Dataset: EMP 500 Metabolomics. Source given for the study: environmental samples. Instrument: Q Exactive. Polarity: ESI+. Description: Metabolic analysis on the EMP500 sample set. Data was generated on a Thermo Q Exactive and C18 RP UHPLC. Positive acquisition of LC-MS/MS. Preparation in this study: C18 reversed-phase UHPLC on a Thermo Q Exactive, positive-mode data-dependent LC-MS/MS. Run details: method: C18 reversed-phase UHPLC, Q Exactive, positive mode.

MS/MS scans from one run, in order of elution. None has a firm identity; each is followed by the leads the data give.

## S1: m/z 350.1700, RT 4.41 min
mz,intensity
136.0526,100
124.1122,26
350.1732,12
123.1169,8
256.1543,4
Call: Low-mass fragments fit 124.1122 C8H14N+, 123.1169 C9H15+. Ranked ion formulas (unconfirmed): C17H24N3O5+, score 0.46.

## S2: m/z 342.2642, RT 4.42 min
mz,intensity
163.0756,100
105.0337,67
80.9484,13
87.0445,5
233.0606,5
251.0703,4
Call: C19H36NO4+; most likely C19H32O4 as [M+NH4]+. No structure assigned. This scan alone may not settle the call. Confidence 0.82.
Fragment ions: 87.0445: C4H7O2+; 105.0337: C7H5O+; 163.0756: C10H11O2+

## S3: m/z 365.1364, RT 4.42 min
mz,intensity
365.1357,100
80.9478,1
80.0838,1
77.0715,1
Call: Ion formula probably C20H22NaO5+. This scan alone may not settle the call.

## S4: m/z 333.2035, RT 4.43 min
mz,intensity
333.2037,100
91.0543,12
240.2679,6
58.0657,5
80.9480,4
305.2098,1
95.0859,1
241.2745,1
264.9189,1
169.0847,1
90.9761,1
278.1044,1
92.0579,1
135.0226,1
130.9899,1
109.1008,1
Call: Ion formula probably C20H29O4+. This scan alone may not settle the call.

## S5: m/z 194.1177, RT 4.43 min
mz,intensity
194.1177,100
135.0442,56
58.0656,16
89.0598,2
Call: C11H16NO2+; most likely C11H16NO2 as [M]+. No structure assigned. Confidence 0.88.
Fragment ions: 58.0656: C3H8N+; 135.0442: C8H7O2+ loss of C3H9N; 194.1177: C11H16NO2+ precursor
Structure candidates for C11H16NO2 [M]+, most likely first: (4-carboxyphenyl)methyl-trimethylazanium, C[N+](C)(C)Cc1ccc(C(=O)O)cc1 57%; (3-carboxyphenyl)methyl-trimethylazanium, C[N+](C)(C)Cc1cccc(C(=O)O)c1 6%; none of these 37%

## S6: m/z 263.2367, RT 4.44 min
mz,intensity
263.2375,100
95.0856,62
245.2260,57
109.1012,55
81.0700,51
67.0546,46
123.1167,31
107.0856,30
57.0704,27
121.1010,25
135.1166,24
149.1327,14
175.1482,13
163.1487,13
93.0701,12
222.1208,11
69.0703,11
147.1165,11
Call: Composition C18H31O+; not identified further. Likely class: Fatty Acyls. Confidence 1.00.
Fragment ions: 57.0704: C4H9+; 67.0546: C5H7+; 69.0703: C5H9+; 81.0700: C6H9+; 93.0701: C7H9+; 95.0856: C7H11+; 107.0856: C8H11+; 109.1012: C8H13+; 121.1010: C9H13+; 123.1167: C9H15+; 135.1166: C10H15+; 147.1165: C11H15+; 149.1327: C11H17+; 163.1487: C12H19+; 175.1482: C13H19+ loss of C5H12O; 245.2260: C18H29+ loss of H2O; 263.2375: C18H31O+ precursor

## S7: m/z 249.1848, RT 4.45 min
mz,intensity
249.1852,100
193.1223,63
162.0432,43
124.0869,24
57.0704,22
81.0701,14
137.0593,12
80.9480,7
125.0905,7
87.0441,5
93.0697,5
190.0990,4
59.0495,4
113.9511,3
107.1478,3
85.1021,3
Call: Tentatively 3',5'-Bis(tert-butyl)-4'-hydroxyacetophenone, CC(=O)c1cc(C(C)(C)C)c(O)c(C(C)(C)C)c1 (C16H24O2, [M+H]+). Confidence 0.68.
Fragment ions: 57.0704: C4H9+; 59.0495: C3H7O+; 81.0701: C6H9+; 85.1021: C6H13+; 87.0441: C4H7O2+; 93.0697: C7H9+; 137.0593: C8H9O2+; 193.1223: C12H17O2+ loss of C4H8; 249.1852: C16H25O2+ precursor
Structure candidates for C16H24O2 [M+H]+, most likely first: 3',5'-Bis(tert-butyl)-4'-hydroxyacetophenone, CC(=O)c1cc(C(C)(C)C)c(O)c(C(C)(C)C)c1 68%; methyl 3,5-ditert-butylbenzoate, COC(=O)c1cc(C(C)(C)C)cc(C(C)(C)C)c1 6%; 3,5-ditert-butyl-2-methoxybenzaldehyde, COc1c(C=O)cc(C(C)(C)C)cc1C(C)(C)C 4%; none of these 22%

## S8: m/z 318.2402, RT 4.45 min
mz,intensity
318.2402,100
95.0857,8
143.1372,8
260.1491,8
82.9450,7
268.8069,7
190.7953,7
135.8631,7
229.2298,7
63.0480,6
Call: Composition C18H33NNaO2+; not identified further. This ion alone may not settle the call.

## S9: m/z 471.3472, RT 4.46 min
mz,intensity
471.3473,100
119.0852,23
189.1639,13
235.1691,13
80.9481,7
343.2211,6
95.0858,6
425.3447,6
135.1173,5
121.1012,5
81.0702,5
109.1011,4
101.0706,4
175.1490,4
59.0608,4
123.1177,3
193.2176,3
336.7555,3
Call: [M+H]+ of C30H46O4; a weak lead is enoxolone, CC1(C(=O)O)CCC2(C)CCC3(C)C(=CC(=O)C4C5(C)CCC(O)C(C)(C)C5CCC43C)C2C1 or something close to it. Confidence 0.50.
Fragment ions: 81.0702: C6H9+; 95.0858: C7H11+; 109.1011: C8H13+; 119.0852: C9H11+; 121.1012: C9H13+; 123.1177: C9H15+; 135.1173: C10H15+; 175.1490: C13H19+; 189.1639: C14H21+; 235.1691: C15H23O2+; 471.3473: C30H47O4+ precursor
Structure candidates for C30H46O4 [M+H]+, most likely first: enoxolone, CC1(C(=O)O)CCC2(C)CCC3(C)C(=CC(=O)C4C5(C)CCC(O)C(C)(C)C5CCC43C)C2C1 45%; 11-Keto-beta-boswellic acid, CC1CCC2(C)CCC3(C)C(=CC(=O)C4C5(C)CCC(O)C(C)(C(=O)O)C5CCC43C)C2C1C 7%; Obtusilin, CC1CCC2(C(=O)O)CCC3(C)C(=CC(=O)C4C5(C)CCC(O)C(C)(C)C5CCC43C)C2C1C 6%; COC(=O)C1CCC2(C)CCC3(C)C(=CC(=O)C4C5(C)CCC(O)C(C)(C)C5CCC43C)C2C1 4%; CC1(C=O)CCC2(C(=O)O)CCC3(C)C(=CCC4C5(C)CCC(O)C(C)(C)C5CCC43C)C2C1 3%; none of these 35%

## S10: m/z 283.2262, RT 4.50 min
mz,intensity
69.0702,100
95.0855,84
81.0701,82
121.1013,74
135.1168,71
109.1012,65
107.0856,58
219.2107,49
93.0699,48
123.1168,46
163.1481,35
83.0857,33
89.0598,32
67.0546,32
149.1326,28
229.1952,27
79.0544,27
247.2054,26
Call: C17H31O3+; most likely C17H30O3 as [M+H]+. No structure assigned. Confidence 0.84.
Fragment ions: 67.0546: C5H7+; 69.0702: C5H9+; 79.0544: C6H7+; 81.0701: C6H9+; 83.0857: C6H11+; 93.0699: C7H9+; 95.0855: C7H11+; 107.0856: C8H11+; 109.1012: C8H13+; 121.1013: C9H13+; 123.1168: C9H15+; 135.1168: C10H15+; 149.1326: C11H17+; 163.1481: C12H19+; 219.2107: C16H27+ loss of CH2O2 + H2O; 229.1952: C17H25+ loss of 3 H2O; 247.2054: C17H27O+ loss of 2 H2O

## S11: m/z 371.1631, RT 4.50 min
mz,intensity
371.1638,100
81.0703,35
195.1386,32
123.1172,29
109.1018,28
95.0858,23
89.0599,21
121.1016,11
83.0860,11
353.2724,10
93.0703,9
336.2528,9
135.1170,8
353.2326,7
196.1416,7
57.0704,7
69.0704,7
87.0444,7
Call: Low-mass fragments fit 135.1170 C10H15+, 123.1172 C9H15+, 121.1016 C9H13+, 109.1018 C8H13+, 95.0858 C7H11+, 93.0703 C7H9+, 89.0599 C4H9O2+, 87.0444 C4H7O2+, 83.0860 C6H11+, 81.0703 C6H9+, 69.0704 C5H9+, 57.0704 C4H9+. Ranked ion formulas (unconfirmed): C17H27N2O5S+, score 0.15.

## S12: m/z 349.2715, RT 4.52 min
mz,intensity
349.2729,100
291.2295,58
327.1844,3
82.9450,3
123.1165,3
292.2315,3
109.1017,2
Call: Ion formula probably C20H38NaO3+. This scan alone may not settle the call. Confidence 0.80.
Fragment ions: 109.1017: C8H13+; 123.1165: C9H15+; 291.2295: C17H32NaO2+ loss of C3H6O; 349.2729: C20H38NaO3+ precursor

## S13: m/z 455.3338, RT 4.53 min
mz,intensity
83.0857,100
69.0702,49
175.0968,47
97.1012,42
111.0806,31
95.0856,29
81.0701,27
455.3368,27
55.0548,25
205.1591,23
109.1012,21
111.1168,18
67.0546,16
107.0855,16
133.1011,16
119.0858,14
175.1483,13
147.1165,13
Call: Low-mass fragments fit 147.1165 C11H15+, 133.1011 C10H13+, 119.0858 C9H11+, 111.1168 C8H15+, 109.1012 C8H13+, 107.0855 C8H11+, 97.1012 C7H13+, 95.0856 C7H11+, 83.0857 C6H11+, 81.0701 C6H9+, 69.0702 C5H9+, 67.0546 C5H7+, 55.0548 C4H7+. Ranked ion formulas (unconfirmed): C26H47O6+, score 0.33.

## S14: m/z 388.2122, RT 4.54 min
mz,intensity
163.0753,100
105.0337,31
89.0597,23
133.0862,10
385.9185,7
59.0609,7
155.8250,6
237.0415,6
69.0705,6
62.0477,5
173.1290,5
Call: Ion formula probably C22H30NO5+. Confidence 0.71.
Fragment ions: 69.0705: C5H9+; 105.0337: C7H5O+; 163.0753: C10H11O2+

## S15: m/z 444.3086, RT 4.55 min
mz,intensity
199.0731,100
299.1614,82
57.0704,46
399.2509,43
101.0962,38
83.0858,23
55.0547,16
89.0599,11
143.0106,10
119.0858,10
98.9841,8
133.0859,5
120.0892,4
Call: C20H47NO7P+; most likely C20H43O7P as [M+NH4]+. No structure assigned. Likely class: Organic phosphoric acids and derivatives. Confidence 0.87.
Fragment ions: 55.0547: C4H7+; 57.0704: C4H9+; 83.0858: C6H11+; 89.0599: C4H9O2+; 98.9841: H4O4P+; 101.0962: C6H13O+; 119.0858: C9H11+; 133.0859: C6H13O3+; 143.0106: C2H8O5P+; 199.0731: C6H16O5P+; 299.1614: C12H28O6P+; 399.2509: C18H40O7P+ loss of C2H7N

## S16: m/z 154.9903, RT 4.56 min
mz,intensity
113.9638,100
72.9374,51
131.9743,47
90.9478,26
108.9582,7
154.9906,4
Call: Likely inorganic or metal-containing ion. Confidence 0.80.

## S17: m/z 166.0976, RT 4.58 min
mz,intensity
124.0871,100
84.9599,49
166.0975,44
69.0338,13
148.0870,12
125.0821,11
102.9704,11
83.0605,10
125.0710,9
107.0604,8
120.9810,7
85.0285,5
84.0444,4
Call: C8H12N3O+; most likely C8H11N3O as [M+H]+. No structure assigned. Confidence 0.78.
Fragment ions: 69.0338: C4H5O+ loss of C4H7N3; 83.0605: C4H7N2+ loss of C4H5NO; 84.0444: C4H6NO+ loss of C4H6N2; 107.0604: C6H7N2+ loss of C2H5NO; 124.0871: C6H10N3+ loss of C2H2O; 125.0710: C6H9N2O+ loss of C2H3N; 148.0870: C8H10N3+ loss of H2O; 166.0975: C8H12N3O+ precursor

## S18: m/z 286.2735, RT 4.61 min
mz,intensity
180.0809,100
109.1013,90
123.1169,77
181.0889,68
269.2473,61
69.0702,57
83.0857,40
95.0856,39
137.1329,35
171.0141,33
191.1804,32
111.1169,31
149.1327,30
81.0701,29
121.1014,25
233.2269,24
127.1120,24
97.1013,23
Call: C17H36NO2+; most likely C17H32O2 as [M+NH4]+. No structure assigned. Confidence 0.82.
Fragment ions: 69.0702: C5H9+; 81.0701: C6H9+; 83.0857: C6H11+; 95.0856: C7H11+; 97.1013: C7H13+; 109.1013: C8H13+; 111.1169: C8H15+; 121.1014: C9H13+; 123.1169: C9H15+; 127.1120: C8H15O+; 137.1329: C10H17+; 149.1327: C11H17+; 191.1804: C14H23+ loss of C3H13NO2; 233.2269: C17H29+ loss of 2 H2O + NH3; 269.2473: C17H33O2+ loss of NH3

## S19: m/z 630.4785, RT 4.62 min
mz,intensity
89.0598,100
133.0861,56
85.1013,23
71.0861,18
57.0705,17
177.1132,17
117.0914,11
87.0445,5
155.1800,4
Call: [M+NH4]+ of C31H64O11; a weak lead is CCCCCCCCCCCOCCOCCOCCOCCOCCOCCOCCOCCOCCOCCO or something close to it. Likely class: Organooxygen compounds. Confidence 0.60.
Fragment ions: 57.0705: C4H9+; 71.0861: C5H11+; 85.1013: C6H13+; 87.0445: C4H7O2+; 89.0598: C4H9O2+; 117.0914: C6H13O2+; 133.0861: C6H13O3+; 155.1800: C11H23+; 177.1132: C8H17O4+
Structure candidates for C31H64O11 [M+NH4]+, most likely first: CCCCCCCCCCCOCCOCCOCCOCCOCCOCCOCCOCCOCCOCCO 60%; none of these 40%

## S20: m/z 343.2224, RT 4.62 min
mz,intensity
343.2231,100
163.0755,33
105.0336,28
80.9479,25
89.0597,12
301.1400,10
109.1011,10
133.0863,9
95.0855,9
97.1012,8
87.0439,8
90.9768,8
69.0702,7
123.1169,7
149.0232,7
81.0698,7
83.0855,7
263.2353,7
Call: Ion formula probably C20H32NaO3+. This scan alone may not settle the call. Confidence 0.70.
Fragment ions: 69.0702: C5H9+; 81.0698: C6H9+; 83.0855: C6H11+; 87.0439: C4H7O2+; 95.0855: C7H11+; 97.1012: C7H13+; 105.0336: C7H5O+; 109.1011: C8H13+; 123.1169: C9H15+; 163.0755: C10H11O2+; 343.2231: C20H32NaO3+ precursor

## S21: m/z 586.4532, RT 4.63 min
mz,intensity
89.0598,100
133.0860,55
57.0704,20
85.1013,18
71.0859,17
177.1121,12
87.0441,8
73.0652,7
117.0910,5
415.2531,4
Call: [M+NH4]+ of C29H60O10; a weak lead is CCCCCCCCCCCOCCOCCOCCOCCOCCOCCOCCOCCOCCO or something close to it. Likely class: Organooxygen compounds. Confidence 0.62.
Fragment ions: 57.0704: C4H9+; 71.0859: C5H11+; 73.0652: C4H9O+; 85.1013: C6H13+; 87.0441: C4H7O2+; 89.0598: C4H9O2+; 117.0910: C6H13O2+; 133.0860: C6H13O3+; 177.1121: C8H17O4+; 415.2531: C18H39O10+
Structure candidates for C29H60O10 [M+NH4]+, most likely first: CCCCCCCCCCCOCCOCCOCCOCCOCCOCCOCCOCCOCCO 62%; none of these 38%

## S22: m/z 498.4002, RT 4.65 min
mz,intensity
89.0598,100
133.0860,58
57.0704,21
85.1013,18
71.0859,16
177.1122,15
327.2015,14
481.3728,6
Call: [M+NH4]+ of C25H52O8; a weak lead is CCCCCCCCCCCOCCOCCOCCOCCOCCOCCOCCO or something close to it. Likely class: Organooxygen compounds. Confidence 0.55.
Fragment ions: 57.0704: C4H9+; 71.0859: C5H11+; 85.1013: C6H13+; 89.0598: C4H9O2+; 133.0860: C6H13O3+; 177.1122: C8H17O4+; 327.2015: C14H31O8+; 481.3728: C25H53O8+ loss of NH3
Structure candidates for C25H52O8 [M+NH4]+, most likely first: CCCCCCCCCCCOCCOCCOCCOCCOCCOCCOCCO 55%; none of these 45%

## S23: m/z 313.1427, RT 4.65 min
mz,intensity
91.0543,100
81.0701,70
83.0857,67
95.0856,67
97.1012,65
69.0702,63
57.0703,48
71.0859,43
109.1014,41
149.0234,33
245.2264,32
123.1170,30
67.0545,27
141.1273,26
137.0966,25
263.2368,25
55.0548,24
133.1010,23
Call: [M+H]+ of C19H20O4; a weak lead is Benzyl butyl phthalate, CCCCOC(=O)c1ccccc1C(=O)OCc1ccccc1 or something close to it. Confidence 0.68.
Fragment ions: 55.0548: C4H7+; 57.0703: C4H9+; 67.0545: C5H7+; 69.0702: C5H9+; 71.0859: C5H11+; 81.0701: C6H9+; 83.0857: C6H11+; 91.0543: C7H7+; 95.0856: C7H11+; 97.1012: C7H13+; 109.1014: C8H13+; 123.1170: C9H15+; 133.1010: C10H13+; 137.0966: C9H13O+; 149.0234: C8H5O3+
Structure candidates for C19H20O4 [M+H]+, most likely first: Benzyl butyl phthalate, CCCCOC(=O)c1ccccc1C(=O)OCc1ccccc1 27%; none of these 73%

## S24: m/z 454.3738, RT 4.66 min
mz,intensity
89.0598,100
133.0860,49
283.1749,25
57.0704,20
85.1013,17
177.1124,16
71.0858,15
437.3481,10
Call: [M+NH4]+ of C23H48O7; a weak lead is CCCCCCCCCCCOCCOCCOCCOCCOCCOCCO or something close to it. Likely class: Organooxygen compounds. Confidence 0.67.
Fragment ions: 57.0704: C4H9+; 71.0858: C5H11+; 85.1013: C6H13+; 89.0598: C4H9O2+; 133.0860: C6H13O3+; 177.1124: C8H17O4+; 283.1749: C12H27O7+; 437.3481: C23H49O7+ loss of NH3
Structure candidates for C23H48O7 [M+NH4]+, most likely first: CCCCCCCCCCCOCCOCCOCCOCCOCCOCCO 67%; none of these 33%

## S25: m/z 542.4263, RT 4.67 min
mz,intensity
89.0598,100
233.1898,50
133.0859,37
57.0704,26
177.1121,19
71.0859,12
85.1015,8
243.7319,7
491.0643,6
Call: [M+NH4]+ of C27H56O9; a weak lead is CCCCCCCCCCCOCCOCCOCCOCCOCCOCCOCCOCCO or something close to it. Likely class: Organooxygen compounds. Confidence 0.57.
Fragment ions: 57.0704: C4H9+; 71.0859: C5H11+; 85.1015: C6H13+; 89.0598: C4H9O2+; 133.0859: C6H13O3+; 177.1121: C8H17O4+; 233.1898: C16H25O+
Structure candidates for C27H56O9 [M+NH4]+, most likely first: CCCCCCCCCCCOCCOCCOCCOCCOCCOCCOCCOCCO 57%; none of these 43%
